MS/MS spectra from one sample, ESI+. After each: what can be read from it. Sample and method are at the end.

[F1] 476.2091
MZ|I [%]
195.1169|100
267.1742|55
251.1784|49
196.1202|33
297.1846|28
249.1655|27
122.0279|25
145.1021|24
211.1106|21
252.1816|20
Low-mass fragments fit 145.1021 C11H13+. No confident formula. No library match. RT = 137 s

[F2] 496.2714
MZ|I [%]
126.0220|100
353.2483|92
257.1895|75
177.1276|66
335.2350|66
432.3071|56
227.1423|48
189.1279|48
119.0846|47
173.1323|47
Candidate ion formulas, none certain: C26H42NO6S+ (91% of fragment height). Assuming C26H42NO6S+: assigned ions: 432.3071 C26H42NO4+, 335.2350 C24H31O+, 257.1895 C18H25O+, 227.1423 C16H19O+, 189.1279 C13H17O+, 177.1276 C12H17O+, 173.1323 C13H17+, 126.0220 C2H8NO3S+, 119.0846 C9H11+. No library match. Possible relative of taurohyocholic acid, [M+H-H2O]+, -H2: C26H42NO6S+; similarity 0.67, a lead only. RT = 138 s

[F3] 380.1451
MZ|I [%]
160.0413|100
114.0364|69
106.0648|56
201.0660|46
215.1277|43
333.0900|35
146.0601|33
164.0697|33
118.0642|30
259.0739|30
Low-mass fragments fit 106.0648 C7H8N+. No confident formula. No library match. RT = 140 s

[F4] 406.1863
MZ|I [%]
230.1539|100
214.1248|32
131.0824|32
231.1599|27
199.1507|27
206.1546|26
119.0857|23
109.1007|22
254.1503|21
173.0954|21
Tentative composition C21H28NO7+. RT = 141 s

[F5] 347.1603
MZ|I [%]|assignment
241.0978|100|C14H13N2O2+
283.1065|37|C16H15N2O3+ loss of C2H8O2
255.1114|36|C15H15N2O2+ loss of C3H8O3
215.1184|34|C13H15N2O+
191.0822|31|C10H11N2O2+
227.1191|30|C14H15N2O+
213.1012|26|C13H13N2O+
240.0904|24|C14H12N2O2+•
226.0706|22|C10H12NO5+
173.0716|18|C10H9N2O+
Tentative composition C18H23N2O5+. Estimated probability 0.54. RT = 141 s

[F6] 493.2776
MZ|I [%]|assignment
299.2376|100|C21H31O+
281.2254|67|C21H29+
271.2039|39|C19H27O+
147.1155|28|C11H15+
300.2392|27|
161.1329|23|C12H17+
317.2456|21|C21H33O2+
185.1341|19|
282.2303|18|
211.1481|18|C16H19+
Tentative composition C27H41O8+. Class: Steroids and steroid derivatives. Estimated probability 0.73. RT = 142 s.
Possible structures (probability): CC(=O)C1CCC2C3CC=C4CC(OC5OC(C(=O)O)C(O)C(O)C5O)CCC4(C)C3CCC12C as [M+H]+ (in silico), p=0.09 | 17alpha-hydroxypregnanolone glucuronide, CC(=O)C1(O)CCC2C3CCC4CC(OC5OC(C(=O)O)C(O)C(O)C5O)CCC4(C)C3CCC21C as [M+H-H2O]+, p=0.03 | none of these, p=0.88

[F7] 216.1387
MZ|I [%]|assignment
173.0823|100|C11H11NO+•
172.0760|51|C11H10NO+ loss of C3H8
188.1073|26|C12H14NO+ loss of C2H4
174.0869|20|
159.1060|17|
201.1131|16|C13H15NO+•
128.0625|10|C10H8+•
202.1214|9|C13H16NO+ loss of CH2
171.0786|8|
145.0639|8|C10H9O+ loss of C4H9N
Ion C14H18NO+, likely [M+H]+ of C14H17NO; structure open. Class: Quinolines and derivatives. Estimated probability 0.81. RT = 143 s

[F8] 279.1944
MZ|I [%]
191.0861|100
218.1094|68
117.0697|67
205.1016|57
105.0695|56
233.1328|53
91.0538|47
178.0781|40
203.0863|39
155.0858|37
Low-mass fragments fit 117.0697 C9H9+, 105.0695 C8H9+, 91.0538 C7H7+. Possible markers: 91.0538 (benzyl or tropylium). No confident formula. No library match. RT = 146 s

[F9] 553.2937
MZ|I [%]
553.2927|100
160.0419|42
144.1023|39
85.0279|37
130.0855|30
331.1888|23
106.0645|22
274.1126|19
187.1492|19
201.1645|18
Low-mass fragments fit 144.1023 C7H14NO2+, 106.0645 C7H8N+, 85.0279 C4H5O2+. No confident formula. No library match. RT = 149 s

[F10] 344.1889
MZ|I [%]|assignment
239.1470|100|C14H23OS+
222.1849|45|C14H24NO+
240.1509|17|
240.1963|14|C14H26NO2+
179.1443|14|
139.0218|10|C7H7OS+
163.1487|10|C12H19+
223.1760|7|
344.1868|7|C17H30NO4S+ precursor
111.0266|7|C6H7S+
Tentative composition C17H30NO4S+. Estimated probability 0.57. RT = 152 s

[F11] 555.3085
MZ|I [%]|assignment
555.3069|100|C28H47N2O7S+ precursor
144.1039|45|
333.2053|36|C20H29O4+
85.0273|32|C4H5O2+
130.0867|21|C6H12NO2+
203.1794|19|C15H23+
454.3010|18|C25H44NO4S+
122.0275|17|C3H8NO2S+
145.1029|17|
189.1635|16|C14H21+
Tentative composition C28H47N2O7S+. A better scan would help confirm this. Estimated probability 0.78. RT = 157 s

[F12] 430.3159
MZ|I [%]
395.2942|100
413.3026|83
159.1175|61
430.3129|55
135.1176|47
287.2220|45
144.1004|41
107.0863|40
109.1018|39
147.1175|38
Tentative composition C23H44NO6+. A better scan would help confirm this. RT = 158 s

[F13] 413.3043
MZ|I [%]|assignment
413.3044|100|C27H41O3+ precursor
395.2953|72|C27H39O2+ loss of H2O
145.1015|59|C11H13+
159.1161|52|C12H15+
171.1158|43|C13H15+
135.1151|40|
173.1338|39|
253.1935|38|C19H25+
133.1017|37|C10H13+
221.1544|36|C14H21O2+
Ion C27H41O3+, likely [M+H-2H2O]+ of C27H44O5; structure open. Estimated probability 0.84. RT = 158 s.
Possible structures for C27H40O3 [M+H]+ (probability): Calcipotriol, C=C1C(=CC=C2CCCC3(C)C2CCC3C(C)C=CC(O)C2CC2)CC(O)CC1O, p=0.17 | none of these, p=0.83

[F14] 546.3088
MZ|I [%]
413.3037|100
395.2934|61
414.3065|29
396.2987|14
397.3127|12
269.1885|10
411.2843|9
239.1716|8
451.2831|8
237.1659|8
Ion formula C27H48NO8S+; adduct and structure open. Another ion of the same compound would help confirm this. RT = 158 s

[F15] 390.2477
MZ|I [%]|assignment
123.1163|100|C9H15+
141.0183|98|C6H5O4+
109.1006|88|C8H13+
95.0845|49|C7H11+
149.0261|31|
161.0955|30|C11H13O+
93.0696|29|C7H9+
121.1002|24|C9H13+
97.1003|24|C7H13+
159.1138|24|
Ion C19H36NO7+, likely [M+NH4]+ of C19H32O7; structure open. Estimated probability 0.86. RT = 159 s

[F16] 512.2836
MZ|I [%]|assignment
255.2097|100|C19H27+
253.1951|73|C19H25+
301.2145|49|C20H29O2+
299.2001|35|C20H27O2+
254.1969|26|
147.1170|23|C11H15+
211.1487|21|C16H19+
256.2162|20|C19H28+•
133.0990|16|
159.1155|15|C12H15+
Tentative composition C26H42NO9+. Estimated probability 0.65. RT = 162 s

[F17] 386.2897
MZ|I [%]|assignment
386.2863|100|C21H40NO5+ precursor
109.1012|98|C8H13+
95.0856|61|C7H11+
144.1028|34|C7H14NO2+
183.1740|33|C12H23O+
165.1635|28|C12H21+
97.1024|20|
123.1173|19|C9H15+
96.0886|18|
83.0861|17|C6H11+
Ion C21H40NO5+, likely [M+H]+ of C21H39NO5; structure open. Estimated probability 0.80. RT = 164 s

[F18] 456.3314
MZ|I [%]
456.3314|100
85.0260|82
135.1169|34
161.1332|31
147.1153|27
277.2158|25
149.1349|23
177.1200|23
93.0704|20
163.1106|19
Tentative composition C25H46NO6+. A better scan would help confirm this. RT = 165 s

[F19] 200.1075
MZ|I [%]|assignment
109.0512|100|C6H7NO+•
108.0443|27|C6H6NO+ loss of C7H8
200.1066|23|C13H14NO+ precursor
106.0645|15|C7H8N+ loss of C6H6O
107.0709|14|
185.0802|11|
140.0581|8|
81.0308|7|
80.0470|7|
109.0049|7|
Ion C13H14NO+, likely [M+H]+ of C13H13NO; structure open. Class: Benzene and substituted derivatives. A better scan would help confirm this. Estimated probability 0.93. RT = 166 s

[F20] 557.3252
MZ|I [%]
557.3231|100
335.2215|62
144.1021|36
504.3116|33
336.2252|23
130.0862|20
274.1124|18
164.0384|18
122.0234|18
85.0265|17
No confident formula. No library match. RT = 166 s

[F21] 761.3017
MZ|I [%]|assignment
299.1396|100|C17H19N2O3+
475.1703|52|C23H27N2O9+
300.1435|18|
184.0742|17|
476.1727|16|
254.2463|5|C16H32NO+
477.1748|5|
241.1330|4|C15H17N2O+
Tentatively Bilirubin glucuronide, C=CC1=C(C)C(=Cc2[nH]c(Cc3[nH]c(C=C4NC(=O)C(C)=C4C=C)c(C)c3CCC(=O)O)c(CCC(=O)OC3OC(C(=O)O)C(O)C(O)C3O)c2C)NC1=O or a related isomer (C39H44N4O12, [M+H]+). Estimated probability 0.52. RT = 167 s.
Possible structures for C39H44N4O12 [M+H]+ (probability): Bilirubin glucuronide, C=CC1=C(C)C(=Cc2[nH]c(Cc3[nH]c(C=C4NC(=O)C(C)=C4C=C)c(C)c3CCC(=O)O)c(CCC(=O)OC3OC(C(=O)O)C(O)C(O)C3O)c2C)NC1=O, p=0.23 | mono(glucosyluronic acid)bilirubin, C=CC1=C(C)C(=Cc2[nH]c(Cc3[nH]c(C=C4NC(=O)C(C)=C4C=C)c(C)c3CCC(=O)OC3OC(C(=O)O)C(O)C(O)C3O)c(CCC(=O)O)c2C)NC1=O, p=0.21 | C=CC1=C(C)C(=Cc2[nH]c(Cc3[nH]c(C=C4NC(=O)C(C)=C4C=C)c(C)c3CCC(=O)O)c(CCC(=O)OC3C(O)C(O)OC(C(=O)O)C3O)c2C)NC1=O, p=0.03 | C=CC1=C(C)C(=Cc2[nH]c(Cc3[nH]c(C=C4NC(=O)C(C)=C4C=C)c(C)c3CCC(=O)O)c(CCC(=O)OC3C(O)OC(C(=O)O)C(O)C3O)c2C)NC1=O, p=0.03 | none of these, p=0.50

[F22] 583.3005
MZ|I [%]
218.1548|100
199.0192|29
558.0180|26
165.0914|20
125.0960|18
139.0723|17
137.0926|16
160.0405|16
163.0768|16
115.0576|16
No confident formula. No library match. RT = 168 s

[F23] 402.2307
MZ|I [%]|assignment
277.2166|100|C18H29O2+
126.0226|55|C2H8NO3S+
121.1013|34|C9H13+
249.2209|24|C17H29O+
93.0697|24|C7H9+
147.1197|20|C8H19S+
135.1162|20|C10H15+
149.1328|18|C11H17+
95.0847|18|C7H11+
107.0837|17|
A weak lead: FA 18:3;O amide of taurine, C20H35NO5S, [M+H]+. Estimated probability 0.60. RT = 168 s

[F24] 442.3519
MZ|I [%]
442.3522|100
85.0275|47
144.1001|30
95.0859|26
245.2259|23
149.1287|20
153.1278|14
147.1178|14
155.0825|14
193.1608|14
Tentative composition C25H48NO5+. RT = 169 s

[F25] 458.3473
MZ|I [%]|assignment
458.3467|100|C25H48NO6+ precursor
85.0268|55|
315.2533|41|C18H35O4+
121.1024|28|
144.1034|23|
107.0843|23|C8H11+
279.2340|21|
135.1178|21|C10H15+
95.0838|20|
353.2698|18|C21H37O4+
Ion formula C25H48NO6+; adduct and structure open. Estimated probability 0.98. RT = 174 s

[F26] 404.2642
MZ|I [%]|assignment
141.0185|100|C6H5O4+
123.1162|36|C9H15+
137.1324|25|C10H17+
95.0856|23|C7H11+
109.1012|22|C8H13+
193.1959|16|C14H25+
113.0231|15|C5H5O3+
95.0129|13|C5H3O2+
142.0232|11|
159.0278|8|C6H7O5+
Ion C20H38NO7+, likely [M+NH4]+ of C20H34O7; structure open. A better scan would help confirm this. Estimated probability 0.73. RT = 175 s.
Possible structures for C20H34O7 [M+NH4]+ (probability): CCCCCCCCCCCCCC(=O)OCC(O)C1OC(=O)C(O)=C1O, p=0.29 | CCCCCCCCCCCCOC1=C(O)C(C(O)COC(C)=O)OC1=O, p=0.04 | none of these, p=0.67

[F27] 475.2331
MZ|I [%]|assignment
171.1169|100|C13H15+
299.1985|51|C20H27O2+
145.1012|37|C11H13+
183.1181|33|
157.1025|17|
211.1479|10|C16H19+
159.1195|8|
184.0759|8|
131.0342|8|C5H7O4+
146.1040|7|
Ion formula C26H35O8+; adduct and structure open. A better scan would help confirm this. Estimated probability 0.92. RT = 178 s.
Possible structures for C26H34O8 [M+H]+ (probability): C#CC1(OC2OC(C(=O)O)C(O)C(O)C2O)CCC2C3CCC4=CC(=O)CCC4C3CCC21C, p=0.12 | none of these, p=0.88

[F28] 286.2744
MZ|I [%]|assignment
227.1999|100|C14H27O2+ loss of C3H9N
228.2073|18|
250.2523|11|C17H32N+ loss of 2 H2O
110.0968|7|C7H12N+
82.0703|6|
135.0994|6|
109.0969|6|
248.2439|6|
116.9839|6|
200.0931|5|
Ion C17H36NO2+, likely [M+H]+ of C17H35NO2; structure open. Estimated probability 0.76. RT = 180 s

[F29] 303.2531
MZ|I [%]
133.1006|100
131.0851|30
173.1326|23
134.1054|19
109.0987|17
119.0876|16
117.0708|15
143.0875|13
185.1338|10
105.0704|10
Candidate ion formulas, none certain: C17H35O4+ (38% of fragment height). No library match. RT = 184 s

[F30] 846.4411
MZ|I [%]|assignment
119.0858|100|C9H11+
415.2106|54|C24H31O6+
135.0807|44|C9H11O+
281.1382|23|C15H21O5+
416.2144|15|
120.0885|8|
437.1943|6|C26H29O6+
129.0545|5|C6H9O3+
147.0658|5|C6H11O4+
136.0839|5|
Tentative composition C48H64NO12+. Another ion of the same compound would help confirm this. Estimated probability 0.70. RT = 185 s

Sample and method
Organism or sample type: Mus musculus
Mass spectrometer: impact
Genotype: ApoE knockout
Material: feces
Study: ApoE-Knockout Mice Hypoxia Antibiotics
